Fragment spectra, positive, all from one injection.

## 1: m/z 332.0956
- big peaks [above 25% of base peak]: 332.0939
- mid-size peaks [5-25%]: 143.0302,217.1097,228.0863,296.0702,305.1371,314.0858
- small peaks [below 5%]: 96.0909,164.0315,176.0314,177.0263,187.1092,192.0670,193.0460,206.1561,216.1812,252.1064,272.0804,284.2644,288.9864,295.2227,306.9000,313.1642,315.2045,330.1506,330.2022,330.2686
Ion C11H19NNaO9+, likely [M+Na]+ of C11H19NO9; structure open. It comes off at 10.7 min.

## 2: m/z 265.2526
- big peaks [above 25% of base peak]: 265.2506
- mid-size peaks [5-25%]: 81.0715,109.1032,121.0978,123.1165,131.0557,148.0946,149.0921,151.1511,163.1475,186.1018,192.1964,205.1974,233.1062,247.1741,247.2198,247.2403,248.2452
Ion formula C18H33O+; adduct and structure open. It comes off at 10.4 min.

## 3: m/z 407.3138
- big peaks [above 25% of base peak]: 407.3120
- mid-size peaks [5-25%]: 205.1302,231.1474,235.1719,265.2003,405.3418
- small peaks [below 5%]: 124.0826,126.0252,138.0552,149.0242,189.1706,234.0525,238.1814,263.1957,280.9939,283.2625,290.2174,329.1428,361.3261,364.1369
Ion formula probably C25H43O4+. May be an in-source fragment. It comes off at 10.5 min.

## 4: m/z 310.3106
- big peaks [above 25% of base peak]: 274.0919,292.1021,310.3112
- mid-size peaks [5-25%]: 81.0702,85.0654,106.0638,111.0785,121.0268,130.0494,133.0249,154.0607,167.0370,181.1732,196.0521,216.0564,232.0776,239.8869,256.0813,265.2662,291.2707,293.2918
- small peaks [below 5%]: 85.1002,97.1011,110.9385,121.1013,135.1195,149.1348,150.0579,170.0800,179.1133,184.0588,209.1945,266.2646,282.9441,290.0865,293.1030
Ion formula probably C20H40NO+. This scan alone may not settle the call. It comes off at 10.5 min.

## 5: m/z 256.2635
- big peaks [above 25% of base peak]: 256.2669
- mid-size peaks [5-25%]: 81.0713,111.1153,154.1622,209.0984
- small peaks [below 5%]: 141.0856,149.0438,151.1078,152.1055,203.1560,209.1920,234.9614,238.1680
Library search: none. No confident formula. Small ions: 111.1153 C8H15+. It comes off at 10.4 min.

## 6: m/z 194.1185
- big peaks [above 25% of base peak]: 135.0440 [C8H7O2+ (loss of C3H9N)],194.1157 [C11H16NO2+ (precursor)]
- mid-size peaks [5-25%]: 125.9633,152.1167
- small peaks [below 5%]: 144.0604
Ion formula probably C11H16NO2+. Confidence 0.87. It comes off at 10.4 min.

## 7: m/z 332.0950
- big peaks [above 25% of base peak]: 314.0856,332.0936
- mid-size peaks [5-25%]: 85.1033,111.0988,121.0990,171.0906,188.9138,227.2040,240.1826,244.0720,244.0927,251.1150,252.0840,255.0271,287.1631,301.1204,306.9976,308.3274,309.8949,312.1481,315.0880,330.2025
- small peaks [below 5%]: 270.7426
Ion formula C11H19NNaO9+; adduct and structure open. This scan alone may not settle the call. It comes off at 10.7 min.

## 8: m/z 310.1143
- big peaks [above 25% of base peak]: 81.0703 [C6H9+],97.1014 [C7H13+],121.0286 [C7H5O2+ (loss of C4H15NO7)],274.0919 [C11H16NO7+ (loss of 2 H2O)],291.2708
- mid-size peaks [5-25%]: 79.0561,83.0848 [C6H11+],92.0553,111.1143,112.1221,125.0275,125.1329 [C9H17+ (loss of C2H3NO9)],128.0367,132.0809 [C9H10N+ (loss of C2H10O9)],133.1050,136.0371,137.1305,139.1166,142.0478,143.1078 [C8H15O2+ (loss of C3H5NO7)],146.0471,148.0390 [C8H6NO2+ (loss of C3H14O7)],152.0704 [C8H10NO2+ (loss of C3H10O7)],167.0551 [C5H11O6+ (loss of C6H9NO3)],172.0654,175.1453,179.1327,196.0641,197.0440 [C9H9O5+ (loss of C2H11NO4)],215.1462,225.1862,246.8915,247.2418,256.0821 [C11H14NO6+ (loss of 3 H2O)],273.2554,292.0989
Ion formula C11H20NO9+; adduct and structure open. This scan alone may not settle the call. Confidence 0.95. It comes off at 10.6 min.
Chance of each structure for C11H19NO9 [M+H]+: Aceneuramic acid, CC(=O)NC(C(O)CC(=O)C(=O)O)C(O)C(O)C(O)CO, p=32%; N-acetylneuraminate, CC(=O)NC1C(O)CC(O)(C(=O)O)OC1C(O)C(O)CO, p=15%; CC(=O)NC(C(O)C(O)CO)C1OC(O)(C(=O)O)CC1O, p=11%; none of these, p=42%

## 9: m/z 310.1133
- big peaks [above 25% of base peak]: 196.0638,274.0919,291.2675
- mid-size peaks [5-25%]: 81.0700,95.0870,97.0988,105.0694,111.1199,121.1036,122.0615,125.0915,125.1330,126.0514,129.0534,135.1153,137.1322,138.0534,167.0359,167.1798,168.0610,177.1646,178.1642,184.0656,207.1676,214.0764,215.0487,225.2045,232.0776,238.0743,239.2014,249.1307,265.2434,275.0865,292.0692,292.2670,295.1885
Tentatively N-acetylneuraminate, CC(=O)NC1C(O)CC(O)(C(=O)O)OC1C(O)C(O)CO (C11H19NO9, [M+H]+). It comes off at 10.6 min.

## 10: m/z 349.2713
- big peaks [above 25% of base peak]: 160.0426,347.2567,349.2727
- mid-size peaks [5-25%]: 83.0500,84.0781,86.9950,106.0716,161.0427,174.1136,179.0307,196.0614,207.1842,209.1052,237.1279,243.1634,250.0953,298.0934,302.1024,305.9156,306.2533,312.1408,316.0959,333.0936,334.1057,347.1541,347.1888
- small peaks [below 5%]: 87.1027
Ion formula probably C22H37O3+. This scan alone may not settle the call. Some main peaks are unassigned, so the spectrum may be mixed. It comes off at 10.5 min.

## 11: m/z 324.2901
- big peaks [above 25% of base peak]: 81.0685 [C6H9+],85.0999 [C6H13+],149.1324 [C11H17+ (loss of C9H21NO2)],153.1285 [C10H17O+ (loss of C10H21NO)],185.1540 [C11H21O2+ (loss of C9H17N)],227.2025 [C14H27O2+ (loss of C6H11N)],247.2393,265.2538 [C18H33O+ (loss of C2H5NO)],266.2580,283.2661 [C18H35O2+ (loss of C2H3N)]
- mid-size peaks [5-25%]: 83.0864 [C6H11+],95.0816,97.0997 [C7H13+],107.0846 [C8H11+],109.0962,112.1155,123.1188,135.1168 [C10H15+ (loss of C10H23NO2)],139.1115 [C9H15O+ (loss of C11H23NO)],157.1301,163.1515,167.1380,171.1372 [C10H19O2+ (loss of C10H19N)],177.1641 [C13H21+ (loss of C7H17NO2)],179.1806 [C13H23+ (loss of C7H15NO2)],182.1595,195.1771,199.1759,199.2068 [C13H27O+ (loss of C7H11NO)],211.2030,227.1218,251.2391 [C17H31O+ (loss of C3H7NO)],267.2627,284.2670,284.2971,299.2498
Ion formula probably C20H38NO2+. This scan alone may not settle the call. Confidence 0.87. It comes off at 10.4 min.

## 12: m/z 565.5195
- big peaks [above 25% of base peak]: 265.2516 [C18H33O+],283.2637 [C18H35O2+]
- mid-size peaks [5-25%]: 97.1047,109.0970,129.0891,139.1118 [C9H15O+],143.1029,160.0410,163.1502,177.1658 [C13H21+],209.1874,213.1815,247.2437 [C18H31+],248.2413,266.2548,284.2677,300.2917,396.1449,529.4983 [C36H65O2+ (loss of 2 H2O)],547.5162,548.5209
- small peaks [below 5%]: 111.1146,123.1170 [C9H15+],155.1812 [C11H23+],165.1587,168.1484,171.1374 [C10H19O2+],171.1578,264.2731,282.2779,301.2755 [C18H37O3+],303.1215,529.4333,530.4985,546.4777,549.3171
Ion formula C36H69O4+; adduct and structure open. This scan alone may not settle the call. Confidence 0.93. It comes off at 10.4 min.

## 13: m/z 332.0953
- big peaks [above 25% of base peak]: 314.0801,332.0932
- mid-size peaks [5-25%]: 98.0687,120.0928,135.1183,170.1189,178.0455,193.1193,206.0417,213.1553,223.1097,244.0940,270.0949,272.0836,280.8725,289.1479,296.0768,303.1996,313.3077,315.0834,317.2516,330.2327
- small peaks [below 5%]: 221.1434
Ion formula probably C11H19NNaO9+. This scan alone may not settle the call. It comes off at 10.5 min.

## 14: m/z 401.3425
- big peaks [above 25% of base peak]: 383.3305 [C27H43O+ (loss of H2O)],401.3404 [C27H45O2+ (precursor)]
- mid-size peaks [5-25%]: 81.0676,105.0727,109.1041,131.0859 [C10H11+],133.1030 [C10H13+],157.1022 [C12H13+],160.0431,189.1249,197.1329 [C15H17+],215.1774 [C16H23+ (loss of C11H22O2)],238.1726,289.2549 [C20H33O+ (loss of C7H12O)],365.3271,384.3377,385.3360,399.3159
- small peaks [below 5%]: 87.0269,97.0986,98.0567,104.9851,123.1185 [C9H15+],133.0491,136.0429,147.1198,148.1199,159.1152,163.1136 [C11H15O+],221.2247,227.1788 [C17H23+ (loss of C10H22O2)],229.1938,324.2780,368.1320,384.2487,399.3683
Ion C27H45O2+, likely [M+H]+ of C27H44O2; structure open. Confidence 0.90. It comes off at 10.4 min.
Chance of each structure for C27H44O2 [M+H]+: alfacalcidol, C=C1C(=CC=C2CCCC3(C)C2CCC3C(C)CCCC(C)C)CC(O)CC1O, p=33%; 7-Dehydrocholesterol 5,6-oxide, CC(C)CCCC(C)C1CCC2C3=CC4OC45CC(O)CCC5(C)C3CCC21C, p=10%; Cholesta-5,7-diene-1,3-diol, CC(C)CCCC(C)C1CCC2C3=CC=C4CC(O)CC(O)C4(C)C3CCC21C, p=7%; cholesta-5,7-dien-3beta,4beta-diol, CC(C)CCCC(C)C1CCC2C3=CC=C4C(O)C(O)CCC4(C)C3CCC21C, p=7%; none of these, p=43%

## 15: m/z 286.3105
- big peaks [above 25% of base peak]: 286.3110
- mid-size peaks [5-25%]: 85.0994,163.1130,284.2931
Ion formula probably C18H40NO+. It comes off at 10.7 min.

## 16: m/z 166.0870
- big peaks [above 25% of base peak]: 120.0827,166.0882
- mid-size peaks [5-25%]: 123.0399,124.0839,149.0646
Ion formula C9H12NO2+; adduct and structure open. It comes off at 10.7 min.

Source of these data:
Sample origin: Mus musculus
Instrument: maXis
Preparation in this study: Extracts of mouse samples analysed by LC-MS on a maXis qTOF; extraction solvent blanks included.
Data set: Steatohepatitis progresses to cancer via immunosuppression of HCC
Tags: HCC, NAFLD, NASH
MassIVE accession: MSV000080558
